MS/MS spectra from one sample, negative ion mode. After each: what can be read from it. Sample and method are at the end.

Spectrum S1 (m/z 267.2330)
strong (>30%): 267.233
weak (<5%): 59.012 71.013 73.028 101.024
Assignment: Ion formula probably C17H31O2-. CE 27.5.

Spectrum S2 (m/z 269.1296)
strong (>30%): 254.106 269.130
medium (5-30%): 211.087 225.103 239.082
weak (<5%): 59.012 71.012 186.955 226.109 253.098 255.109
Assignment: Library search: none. Ranked ion formulas (unconfirmed): C16H17N2O2- 0.78. Top candidate: [M-H]- of C16H18N2O2. Under C16H17N2O2-: peaks explained: 253.098 C15H13N2O2-, 239.082 C14H11N2O2-, 225.103 C14H13N2O-. CE 27.5.

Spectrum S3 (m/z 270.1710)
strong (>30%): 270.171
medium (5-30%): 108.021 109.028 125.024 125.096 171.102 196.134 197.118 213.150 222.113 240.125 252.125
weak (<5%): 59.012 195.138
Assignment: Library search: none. Formula: undetermined. CE 27.5.

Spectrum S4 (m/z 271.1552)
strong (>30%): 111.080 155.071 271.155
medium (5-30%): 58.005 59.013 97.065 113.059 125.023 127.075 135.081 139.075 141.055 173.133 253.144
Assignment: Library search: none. Formula: undetermined. Neutral losses: H2O to 253.144. CE 27.5.

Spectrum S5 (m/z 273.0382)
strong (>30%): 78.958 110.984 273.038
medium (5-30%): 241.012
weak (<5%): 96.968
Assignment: C7H14O9P-; most likely C7H15O9P as [M-H]-. No structure assigned. CE 27.5.

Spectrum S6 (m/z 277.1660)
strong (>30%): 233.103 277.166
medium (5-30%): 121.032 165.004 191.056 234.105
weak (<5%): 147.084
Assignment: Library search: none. Ranked ion formulas (unconfirmed): C13H25O6- 0.40. CE 27.5.

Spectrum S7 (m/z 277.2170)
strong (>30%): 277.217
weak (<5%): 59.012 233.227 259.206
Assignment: Composition C18H29O2-; not identified further. CE 27.5.

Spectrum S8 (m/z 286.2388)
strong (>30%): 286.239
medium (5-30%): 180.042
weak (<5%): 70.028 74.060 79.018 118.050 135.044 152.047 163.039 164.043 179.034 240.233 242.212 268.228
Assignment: Ion formula probably C16H32NO3-. CE 27.5.

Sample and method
Organism listed for the study: Polygonatum cyrtonema
MS platform: Q Exactive
Title: Reference metabolome of Polygonatum cyrtonema, several tissues, redundant spectra removed
